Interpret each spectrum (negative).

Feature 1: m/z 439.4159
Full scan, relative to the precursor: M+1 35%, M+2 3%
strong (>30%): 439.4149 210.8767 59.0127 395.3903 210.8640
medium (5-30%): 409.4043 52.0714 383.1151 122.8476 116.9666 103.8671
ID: Best ion formula, uncertain: C28H55O3-. The call may need more than this one scan. Observed at 9.0 min. Collision energy 30.

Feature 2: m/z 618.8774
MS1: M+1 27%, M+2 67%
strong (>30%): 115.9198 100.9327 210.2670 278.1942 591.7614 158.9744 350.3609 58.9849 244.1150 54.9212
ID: Reads as inorganic or metal-containing ion. Observed at 9.1 min. Collision energy 30.

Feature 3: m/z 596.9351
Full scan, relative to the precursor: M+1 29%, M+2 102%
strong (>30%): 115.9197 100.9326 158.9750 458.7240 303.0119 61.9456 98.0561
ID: Reads as inorganic or metal-containing ion. Observed at 9.1 min. Collision energy 30.

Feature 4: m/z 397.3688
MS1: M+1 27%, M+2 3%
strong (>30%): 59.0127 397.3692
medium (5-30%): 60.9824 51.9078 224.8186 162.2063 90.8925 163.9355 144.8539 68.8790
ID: Best ion formula, uncertain: C25H49O3-. A better scan would help confirm this. Observed at 9.2 min. Collision energy 30.

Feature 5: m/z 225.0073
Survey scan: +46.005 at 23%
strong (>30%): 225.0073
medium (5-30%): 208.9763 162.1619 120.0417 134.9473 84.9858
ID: Reads as inorganic or metal-containing ion. Observed at 9.1 min. Collision energy 30.

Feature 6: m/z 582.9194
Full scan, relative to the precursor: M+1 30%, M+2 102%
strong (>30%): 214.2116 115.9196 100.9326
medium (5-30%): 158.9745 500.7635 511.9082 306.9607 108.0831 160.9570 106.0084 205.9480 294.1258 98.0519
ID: Reads as inorganic or metal-containing ion. Observed at 9.2 min. Collision energy 30.

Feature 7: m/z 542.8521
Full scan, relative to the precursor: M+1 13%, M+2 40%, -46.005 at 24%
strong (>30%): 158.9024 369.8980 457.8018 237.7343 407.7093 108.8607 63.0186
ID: Reads as inorganic or metal-containing ion. Observed at 9.1 min. Collision energy 30.

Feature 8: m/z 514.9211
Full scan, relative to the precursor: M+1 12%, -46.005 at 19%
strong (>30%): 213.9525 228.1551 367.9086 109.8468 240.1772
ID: Reads as inorganic or metal-containing ion. Observed at 9.2 min. Collision energy 30.

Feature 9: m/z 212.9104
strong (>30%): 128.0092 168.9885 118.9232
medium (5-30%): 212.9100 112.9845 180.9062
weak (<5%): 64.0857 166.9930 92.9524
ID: Reads as inorganic or metal-containing ion. A better scan would help confirm this. The spectrum may be mixed. Observed at 9.2 min. Collision energy 30.

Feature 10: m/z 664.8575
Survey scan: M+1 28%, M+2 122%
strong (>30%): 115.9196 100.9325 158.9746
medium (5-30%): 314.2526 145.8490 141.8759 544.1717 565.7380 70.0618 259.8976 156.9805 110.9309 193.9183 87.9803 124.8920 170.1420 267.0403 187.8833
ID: Reads as inorganic or metal-containing ion. Observed at 9.1 min. Collision energy 30.

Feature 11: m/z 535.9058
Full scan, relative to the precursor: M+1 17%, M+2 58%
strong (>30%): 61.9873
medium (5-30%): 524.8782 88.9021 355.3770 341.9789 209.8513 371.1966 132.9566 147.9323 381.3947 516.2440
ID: Reads as inorganic or metal-containing ion. Observed at 9.2 min. Collision energy 30.

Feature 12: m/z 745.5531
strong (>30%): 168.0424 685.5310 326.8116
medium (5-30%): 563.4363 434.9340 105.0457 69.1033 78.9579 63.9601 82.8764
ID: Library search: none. No formula scored well. Mass differences fit C2H4O2 to 685.5310. The spectrum may be mixed. Observed at 9.2 min. Collision energy 30.

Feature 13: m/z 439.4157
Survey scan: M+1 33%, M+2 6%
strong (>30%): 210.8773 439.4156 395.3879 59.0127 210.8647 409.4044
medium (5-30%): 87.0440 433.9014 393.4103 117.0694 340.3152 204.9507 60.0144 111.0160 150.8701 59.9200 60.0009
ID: Best ion formula, uncertain: C28H55O3-. The call may need more than this one scan. Observed at 9.2 min. Collision energy 30.

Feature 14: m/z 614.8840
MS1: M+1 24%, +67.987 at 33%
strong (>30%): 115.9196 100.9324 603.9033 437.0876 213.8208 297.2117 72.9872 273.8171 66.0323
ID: Reads as inorganic or metal-containing ion. Observed at 9.1 min. Collision energy 30.

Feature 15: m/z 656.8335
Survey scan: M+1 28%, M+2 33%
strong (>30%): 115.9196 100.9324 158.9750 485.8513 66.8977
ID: Reads as inorganic or metal-containing ion. Observed at 9.2 min. Collision energy 30.

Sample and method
MS platform: Thermo Q Exactive HF-X Orbitrap
Study design: Lipidomics of plasma lipoprotein fractions separated by size exclusion chromatography from transgenic mice carrying human PNPLA3 I148M or wild-type PNPLA3. The aim is to compare triglyceride abundance across VLDL fractions to assess VLDL secretion differences.
Sample: method: reversed phase C30, polarity switching; run type: pooled QC; material: Blood (plasma); chromatography: Reversed phase; Thermo Accucore C30 (150 x 2.1 mm, 2.6 µm); sec fraction: QC Pool
Data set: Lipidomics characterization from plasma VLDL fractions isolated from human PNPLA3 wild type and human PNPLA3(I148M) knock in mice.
